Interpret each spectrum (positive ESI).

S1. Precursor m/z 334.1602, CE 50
56.0497 | 35.0 = C3H6N+; 60.0440 | 32.6 = C2H6NO+; 70.0651 | 59.1 = C4H8N+; 72.0808 | 100.0 = C4H10N+; 84.0445 | 44.2 = C4H6NO+; 86.0601 | 37.3 = C4H8NO+; 114.0916 | 38.8 = C6H12NO+; 159.1125 | 68.5 = C7H15N2O2+ loss of C6H9NO5;
331.3975 | 35.2
ID: [M+H]+ of C13H23N3O7; a weak lead is Ser-Val-Glu, CC(C)C(NC(=O)C(N)CO)C(=O)NC(CCC(=O)O)C(=O)O or something close to it. RT 10.2 min.
Chance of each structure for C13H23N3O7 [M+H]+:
- Ser-Val-Glu, CC(C)C(NC(=O)C(N)CO)C(=O)NC(CCC(=O)O)C(=O)O 53%
- other 47%

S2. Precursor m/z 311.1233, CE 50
84.0444 | 9.2 = C4H6NO+; 91.0541 | 37.2 = C7H7+; 119.0490 | 23.8 = C8H7O+ loss of C6H12N2O5; 136.0755 | 100.0 = C8H10NO+ loss of C6H9NO5; 148.0607 | 3.8
ID: [M+H]+ of C14H18N2O6; probably tyrosylglutamic acid, NC(Cc1ccc(O)cc1)C(=O)NC(CCC(=O)O)C(=O)O or a near isomer. Class: Carboxylic acids and derivatives. RT 10.2 min.
Chance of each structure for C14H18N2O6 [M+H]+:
- tyrosylglutamic acid, NC(Cc1ccc(O)cc1)C(=O)NC(CCC(=O)O)C(=O)O 77%
- other 23%

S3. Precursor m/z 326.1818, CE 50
70.0650 | 36.1 = C4H8N+; 83.0603 | 4.8 = C4H7N2+; 86.0964 | 8.0 = C5H12N+; 93.0449 | 4.3 = C5H5N2+; 94.0523 | 5.2; 95.0603 | 16.7 = C5H7N2+; 110.0712 | 100.0 = C5H8N3+; 114.0662 | 3.6;
122.0712 | 46.1 = C6H8N3+; 134.0714 | 8.1 = C7H8N3+ loss of C7H16N2O4; 143.1176 | 4.3 = C7H15N2O+ loss of C7H9N3O3; 150.0658 | 11.9 = C7H8N3O+ loss of C7H16N2O3; 156.0768 | 13.8 = C6H10N3O2+ loss of C8H14N2O2; 166.0979 | 9.7 = C8H12N3O+ loss of C6H12N2O3; 167.0925 | 27.7 = C7H11N4O+ loss of C7H13NO3; 178.0611 | 23.7 = C8H8N3O2+ loss of C6H16N2O2;
195.0878 | 23.9 = C8H11N4O2+ loss of C6H13NO2; 229.1288 | 12.3 = C9H17N4O3+ loss of C5H7NO
ID: [M+H]+ of C14H23N5O4; a weak lead is CCC(C)C(NC(=O)C(Cc1cnc[nH]1)NC(=O)CN)C(=O)O or something close to it. Class: Polypeptides. RT 10.2 min.
Chance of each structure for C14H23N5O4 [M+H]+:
- CC(C)CC(NC(=O)C(Cc1cnc[nH]1)NC(=O)CN)C(=O)O 11%
- CCC(C)C(NC(=O)C(Cc1cnc[nH]1)NC(=O)CN)C(=O)O 7%
- other 82%

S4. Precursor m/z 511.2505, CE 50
70.0649 | 100.0 = C4H8N+; 86.0599 | 8.0 = C4H8NO+; 127.0865 | 42.8 = C6H11N2O+; 155.0811 | 13.7 = C7H11N2O2+; 187.1069 | 13.6 = C8H15N2O3+; 357.1765 | 3.7
ID: [M+H]+ of C22H34N6O8; a weak lead is CC(NC(=O)C1CCCN1C(=O)CNC(=O)C1CC(O)CN1C(=O)C1CCCN1C(=O)CN)C(=O)O or something close to it. Class: Polypeptides. RT 10.2 min.
Chance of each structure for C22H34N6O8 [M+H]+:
- CC(NC(=O)C1CCCN1C(=O)CNC(=O)C1CC(O)CN1C(=O)C1CCCN1C(=O)CN)C(=O)O 54%
- other 46%

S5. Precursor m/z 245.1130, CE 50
70.0650 | 100.0 = C4H8N+ loss of C6H9NO5
ID: Tentative composition C10H17N2O5+. Class: Carboxylic acids and derivatives. Possibly formed in the source. RT 10.1 min.

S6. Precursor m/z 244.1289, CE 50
70.0650 | 100.0 = C4H8N+ loss of C6H10N2O4; 84.0443 | 6.8 = C4H6NO+ loss of C6H12N2O3; 84.0806 | 4.2 = C5H10N+ loss of C5H8N2O4; 130.0496 | 9.1 = C5H8NO3+ loss of C5H10N2O; 147.0764 | 10.2 = C5H11N2O3+ loss of C5H7NO
ID: [M+H]+ of C10H17N3O4; probably Pro-Gln, NC(=O)CCC(NC(=O)C1CCCN1)C(=O)O or a near isomer. Class: Carboxylic acids and derivatives. RT 10.1 min.
Chance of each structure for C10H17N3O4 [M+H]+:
- Pro-Gln, NC(=O)CCC(NC(=O)C1CCCN1)C(=O)O 82%
- other 18%

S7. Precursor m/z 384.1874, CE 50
70.0650 | 5.5 = C4H8N+; 83.0605 | 7.2 = C4H7N2+; 86.0965 | 9.4 = C5H12N+; 93.0447 | 3.9; 95.0606 | 6.2 = C5H7N2+; 110.0712 | 100.0 = C5H8N3+; 156.0767 | 6.4 = C6H10N3O2+; 178.1339 | 13.4 = C10H16N3+;
223.1555 | 14.0 = C11H19N4O+ loss of C5H7NO5; 251.1499 | 3.9
ID: [M+H]+ of C16H25N5O6; a weak lead is CC(C)CC(NC(=O)C(N)Cc1cnc[nH]1)C(=O)NC(CC(=O)O)C(=O)O or something close to it. Class: Polypeptides. RT 10.2 min.
Chance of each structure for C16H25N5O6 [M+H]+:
- CC(C)CC(NC(=O)C(N)Cc1cnc[nH]1)C(=O)NC(CC(=O)O)C(=O)O 11%
- CCC(C)C(NC(=O)C(N)Cc1cnc[nH]1)C(=O)NC(CC(=O)O)C(=O)O 6%
- other 83%

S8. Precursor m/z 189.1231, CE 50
44.0494 | 44.3 = C2H6N+ loss of C6H11NO3; 60.0557 | 27.9; 70.0651 | 100.0 = C4H8N+ loss of C4H9NO3; 72.0807 | 65.4 = C4H10N+ loss of C4H7NO3; 86.0598 | 29.0 = C4H8NO+ loss of C4H9NO2; 86.0964 | 86.9 = C5H12N+ loss of C3H5NO3; 142.8468 | 23.2; 163.8821 | 24.8;
166.9205 | 26.1
ID: C8H17N2O3+; most likely C8H16N2O3 as [M+H]+. No structure assigned. RT 10.2 min.
Chance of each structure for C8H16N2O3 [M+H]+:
- Ala-Val, CC(N)C(=O)NC(C(=O)O)C(C)C 7%
- isoleucylglycine, CCC(C)C(N)C(=O)NCC(=O)O 5%
- CCCNC(C)C(=O)NCC(=O)O (in silico) 5%
- other 83%

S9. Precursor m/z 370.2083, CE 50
71.9604 | 6.5; 74.0599 | 7.4 = C3H8NO+; 83.0602 | 7.5 = C4H7N2+; 84.0444 | 17.2 = C4H6NO+; 86.0965 | 15.1 = C5H12N+; 95.0605 | 11.8 = C5H7N2+; 110.0711 | 100.0 = C5H8N3+; 120.0810 | 7.0 = C8H10N+;
122.0710 | 12.3 = C6H8N3+; 156.0767 | 28.4 = C6H10N3O2+; 166.0607 | 7.4 = C7H8N3O2+; 184.8977 | 7.5; 269.1580 | 8.1
ID: [M+H]+ of C16H27N5O5; a weak lead is CC(C)CC(NC(=O)C(Cc1cnc[nH]1)NC(=O)C(N)C(C)O)C(=O)O or something close to it. Class: Polypeptides. RT 10.2 min.

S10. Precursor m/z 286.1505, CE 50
51.0613 | 13.0; 70.0649 | 100.0 = C4H8N+; 84.0443 | 85.3 = C4H6NO+; 94.8695 | 15.0; 112.0866 | 24.8 = C5H10N3+ loss of C6H10N2O4; 116.0705 | 37.4 = C5H10NO2+ loss of C6H10N4O2; 227.1030 | 19.8 = C10H15N2O4+ loss of CH5N3; 286.1516 | 30.9 = C11H20N5O4+ (precursor)
ID: C11H20N5O4+; most likely C11H19N5O4 as [M+H]+. No structure assigned. Class: Carboxylic acids and derivatives. RT 10.2 min.

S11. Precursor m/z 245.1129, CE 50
70.0650 | 100.0 = C4H8N+ loss of C6H9NO5
ID: Ion formula C10H17N2O5+; adduct and structure open. This scan alone may not settle the call. RT 10.2 min.
Chance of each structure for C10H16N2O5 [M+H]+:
- Prolylglutamic acid, O=C(O)CCC(NC(=O)C1CCCN1)C(=O)O 30%
- other 70%

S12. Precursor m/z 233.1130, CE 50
72.0806 | 100.0 = C4H10N+ loss of C5H7NO5; 74.0600 | 78.5 = C3H8NO+ loss of C6H9NO4; 86.0608 | 16.2 = C4H8NO+ loss of C5H9NO4; 86.0963 | 49.5 = C5H12N+ loss of C4H5NO5
ID: C9H17N2O5+; most likely C9H16N2O5 as [M+H]+. No structure assigned. Class: Carboxylic acids and derivatives. RT 10.2 min.

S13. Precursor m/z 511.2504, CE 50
70.0650 | 100.0 = C4H8N+; 86.0601 | 8.2 = C4H8NO+; 127.0865 | 35.4 = C6H11N2O+; 155.0811 | 14.4 = C7H11N2O2+; 187.1074 | 8.2 = C8H15N2O3+; 189.0239 | 3.5; 454.2288 | 3.9
ID: [M+H]+ of C22H34N6O8; a weak lead is CC(NC(=O)C1CCCN1C(=O)CNC(=O)C1CC(O)CN1C(=O)C1CCCN1C(=O)CN)C(=O)O or something close to it. Class: Polypeptides. RT 10.2 min.
Chance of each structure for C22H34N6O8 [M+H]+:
- CC(NC(=O)C1CCCN1C(=O)CNC(=O)C1CC(O)CN1C(=O)C1CCCN1C(=O)CN)C(=O)O 54%
- other 46%

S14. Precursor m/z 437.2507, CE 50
70.0651 | 50.1 = C4H8N+; 72.0808 | 51.4 = C4H10N+; 81.0748 | 10.5; 91.0540 | 24.6 = C7H7+; 116.0706 | 14.7 = C5H10NO2+; 136.0759 | 100.0 = C8H10NO+; 175.1191 | 49.3 = C6H15N4O2+; 194.9074 | 11.0;
235.1431 | 21.9 = C13H19N2O2+; 437.2529 | 17.3 = C20H33N6O5+ (precursor)
ID: [M+H]+ of C20H32N6O5; a weak lead is Tyr-Val-Arg, CC(C)C(NC(=O)C(N)Cc1ccc(O)cc1)C(=O)NC(CCCN=C(N)N)C(=O)O or something close to it. Class: Polypeptides. RT 10.2 min.
Chance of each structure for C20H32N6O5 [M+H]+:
- Tyr-Val-Arg, CC(C)C(NC(=O)C(N)Cc1ccc(O)cc1)C(=O)NC(CCCN=C(N)N)C(=O)O 30%
- Val-Tyr-Arg, CC(C)C(N)C(=O)NC(Cc1ccc(O)cc1)C(=O)NC(CCCN=C(N)N)C(=O)O 6%
- other 64%

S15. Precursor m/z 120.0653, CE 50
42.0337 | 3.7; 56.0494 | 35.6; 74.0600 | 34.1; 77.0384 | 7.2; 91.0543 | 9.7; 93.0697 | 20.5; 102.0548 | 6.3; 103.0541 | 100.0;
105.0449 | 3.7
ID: Ion formula C4H10NO3+; adduct and structure open. RT 10.2 min.

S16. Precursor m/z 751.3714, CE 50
84.0808 | 54.8 = C5H10N+; 127.0866 | 83.9 = C6H11N2O+; 129.1015 | 35.3 = C6H13N2O+; 155.0812 | 26.7 = C7H11N2O2+; 226.0817 | 47.3 = C9H12N3O4+; 244.1657 | 65.1 = C11H22N3O3+; 278.6898 | 22.2; 283.1074 | 26.0 = C16H15N2O3+;
301.1869 | 82.1 = C13H25N4O4+; 380.1561 | 30.2 = C16H22N5O6+; 632.5677 | 24.6; 751.3693 | 100.0 = C32H51N10O11+ (precursor)
ID: Tentative composition C32H51N10O11+. RT 10.2 min.

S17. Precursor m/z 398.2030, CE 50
83.0602 | 8.8 = C4H7N2+; 86.0962 | 11.1 = C5H12N+; 93.0445 | 6.5 = C5H5N2+; 95.0602 | 6.1 = C5H7N2+; 110.0711 | 100.0 = C5H8N3+; 178.1336 | 18.9 = C10H16N3+; 223.1552 | 24.9 = C11H19N4O+ loss of C6H9NO5; 251.1501 | 5.2 = C12H19N4O2+ loss of C5H9NO4
ID: [M+H]+ of C17H27N5O6; a weak lead is CCC(C)C(NC(=O)C(N)Cc1cnc[nH]1)C(=O)NC(CCC(=O)O)C(=O)O or something close to it. Class: Polypeptides. RT 10.2 min.
Chance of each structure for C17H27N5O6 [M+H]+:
- CCC(C)C(NC(=O)C(N)Cc1cnc[nH]1)C(=O)NC(CCC(=O)O)C(=O)O 40%
- CC(C)CC(NC(=O)C(N)Cc1cnc[nH]1)C(=O)NC(CCC(=O)O)C(=O)O 8%
- other 52%

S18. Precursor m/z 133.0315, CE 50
44.0498 | 4.9; 44.9793 | 27.5 = CHS+ loss of C4H8O2; 53.0387 | 7.4 = C4H5+ loss of CH4O2S; 57.0335 | 8.0 = C3H5O+ loss of C2H4OS; 58.9948 | 11.2 = C2H3S+ loss of C3H6O2; 61.0106 | 100.0 = C2H5S+ loss of C3H4O2; 74.0235 | 7.5; 75.0263 | 5.5 = C3H7S+ loss of C2H2O2;
77.0053 | 8.1 = C2H5OS+ loss of C3H4O; 85.0106 | 7.2 = C4H5S+ loss of CH4O2; 85.0283 | 5.8 = C4H5O2+ loss of CH4S; 87.0262 | 95.7 = C4H7S+ loss of CH2O2; 87.0998 | 15.7; 133.0316 | 29.8 = C5H9O2S+ (precursor)
ID: C5H9O2S+; most likely C5H8O2S as [M+H]+. No structure assigned. The spectrum may be mixed. RT 10.2 min.
Chance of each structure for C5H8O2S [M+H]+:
- 3-methylsulfanyloxolan-2-one, CSC1CCOC1=O 19%
- other 81%

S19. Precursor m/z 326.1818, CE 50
70.0650 | 100.0 = C4H8N+; 83.0603 | 7.7 = C4H7N2+; 86.0963 | 10.5 = C5H12N+; 95.0603 | 14.2 = C5H7N2+; 95.9817 | 6.9; 110.0713 | 77.9 = C5H8N3+; 114.0661 | 15.0 = C4H8N3O+; 122.0712 | 38.6 = C6H8N3+;
134.0715 | 10.7 = C7H8N3+ loss of C7H16N2O4; 150.0659 | 17.1 = C7H8N3O+ loss of C7H16N2O3; 156.0769 | 15.6 = C6H10N3O2+ loss of C8H14N2O2; 166.0971 | 34.2 = C8H12N3O+ loss of C6H12N2O3; 167.0921 | 31.8 = C7H11N4O+ loss of C7H13NO3; 178.0617 | 19.3 = C8H8N3O2+ loss of C6H16N2O2; 195.0883 | 19.1 = C8H11N4O2+ loss of C6H13NO2; 228.9312 | 6.5;
229.1294 | 39.5 = C9H17N4O3+ loss of C5H7NO; 326.1823 | 13.5 = C14H24N5O4+ (precursor)
ID: [M+H]+ of C14H23N5O4; a weak lead is CCC(C)C(NC(=O)C(Cc1cnc[nH]1)NC(=O)CN)C(=O)O or something close to it. Class: Polypeptides. RT 10.1 min.
Chance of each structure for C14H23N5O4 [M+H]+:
- CC(C)CC(NC(=O)C(Cc1cnc[nH]1)NC(=O)CN)C(=O)O 11%
- CCC(C)C(NC(=O)C(Cc1cnc[nH]1)NC(=O)CN)C(=O)O 7%
- other 82%

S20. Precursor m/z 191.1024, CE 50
44.0494 | 8.5 = C2H6N+ loss of C5H9NO4; 56.0493 | 29.2 = C3H6N+ loss of C4H9NO4; 57.0333 | 6.4 = C3H5O+ loss of C4H10N2O3; 58.0651 | 7.0 = C3H8N+ loss of C4H7NO4; 74.0599 | 100.0 = C3H8NO+ loss of C4H7NO3; 84.0442 | 6.1 = C4H6NO+ loss of C3H9NO3; 94.1099 | 3.7
ID: [M+H]+ of C7H14N2O4; a weak lead is H-thr-ala-oh, CC(NC(=O)C(N)C(C)O)C(=O)O or something close to it. Class: Carboxylic acids and derivatives. RT 10.2 min.
Chance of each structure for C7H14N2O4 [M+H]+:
- H-thr-ala-oh, CC(NC(=O)C(N)C(C)O)C(=O)O 65%
- other 35%

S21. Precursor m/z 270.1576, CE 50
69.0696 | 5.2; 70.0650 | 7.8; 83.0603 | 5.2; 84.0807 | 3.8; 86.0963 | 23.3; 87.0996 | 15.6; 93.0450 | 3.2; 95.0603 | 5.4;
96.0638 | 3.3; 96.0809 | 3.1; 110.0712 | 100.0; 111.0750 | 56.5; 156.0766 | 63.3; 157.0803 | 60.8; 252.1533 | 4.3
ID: Fragments with one fitting formula: 156.0766 C6H10N3O2+, 110.0712 C5H8N3+, 95.0603 C5H7N2+, 86.0963 C5H12N+, 83.0603 C4H7N2+, 70.0650 C4H8N+, 69.0696 C5H9+. Often a marker: 110.0712 (histidine immonium), 86.0963 (leucine or isoleucine immonium); isomers are possible. The spectrum may be mixed. RT 10.2 min.

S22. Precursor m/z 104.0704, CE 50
56.0494 | 100.0 = C3H6N+ loss of CH4O2; 57.0334 | 7.0 = C3H5O+ loss of CH5NO; 58.0649 | 3.8; 61.0106 | 34.9; 74.0599 | 6.0 = C3H8NO+ loss of CH2O; 104.0709 | 5.5 = C4H10NO2+ (precursor)
ID: C4H10NO2+; most likely C4H9NO2 as [M+H]+. No structure assigned. RT 10.2 min.
Chance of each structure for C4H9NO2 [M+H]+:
- (3-aminooxetan-3-yl)methanol, NC1(CO)COC1 11%
- other 89%

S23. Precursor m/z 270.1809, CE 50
69.0697 | 5.9 = C5H9+; 70.0650 | 9.8 = C4H8N+; 83.0603 | 5.3 = C4H7N2+ loss of C9H17NO3; 84.0806 | 3.7; 86.0962 | 23.4 = C5H12N+ loss of C8H12N2O3; 87.0996 | 13.7; 93.0448 | 3.1; 95.0604 | 6.3 = C5H7N2+ loss of C8H17NO3;
96.0639 | 3.4; 110.0711 | 100.0 = C5H8N3+ loss of C8H16O3; 111.0750 | 61.1; 156.0765 | 65.2 = C6H10N3O2+ loss of C7H14O; 157.0802 | 60.4; 167.0639 | 3.1; 252.1536 | 3.8
ID: Ion formula C13H24N3O3+; adduct and structure open. Class: Carboxylic acids and derivatives. This scan alone may not settle the call. The spectrum may be mixed. RT 10.2 min.

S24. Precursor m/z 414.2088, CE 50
70.0651 | 100.0 = C4H8N+; 84.0445 | 13.0 = C4H6NO+; 84.0807 | 23.9 = C5H10N+; 93.9117 | 6.7; 93.9211 | 5.8; 115.0867 | 12.2 = C5H11N2O+; 116.0707 | 16.0 = C5H10NO2+; 158.0919 | 14.3 = C6H12N3O2+;
175.1177 | 8.6; 295.2453 | 6.0; 339.2450 | 6.7; 389.7831 | 6.5; 414.2108 | 19.4 = C16H28N7O6+ (precursor)
ID: Tentative composition C16H28N7O6+. RT 10.2 min.
Chance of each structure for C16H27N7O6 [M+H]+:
- NC(=O)CCC(NC(=O)C1CCC(=O)N1)C(=O)NC(CCCN=C(N)N)C(=O)O 41%
- other 59%

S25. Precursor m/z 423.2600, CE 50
70.0652 | 6.9 = C4H8N+; 84.0807 | 100.0 = C5H10N+; 86.0963 | 8.4 = C5H12N+; 129.1021 | 36.3 = C6H13N2O+; 136.0757 | 13.3 = C8H10NO+
ID: C21H35N4O5+; most likely C21H34N4O5 as [M+H]+. No structure assigned. Class: Polypeptides. RT 10.2 min.
Chance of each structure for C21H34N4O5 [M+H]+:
- Lys-Tyr-Leu, CC(C)CC(NC(=O)C(Cc1ccc(O)cc1)NC(=O)C(N)CCCCN)C(=O)O 30%
- Lys-Tyr-Ile, CCC(C)C(NC(=O)C(Cc1ccc(O)cc1)NC(=O)C(N)CCCCN)C(=O)O 14%
- other 56%

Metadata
Source: Escherichia coli
Instrument: Thermo Orbitrap Exploris 240
Sample: time: 0 h; strain: clinical isolate; dose: 4x MIC; material: culture supernatant
Data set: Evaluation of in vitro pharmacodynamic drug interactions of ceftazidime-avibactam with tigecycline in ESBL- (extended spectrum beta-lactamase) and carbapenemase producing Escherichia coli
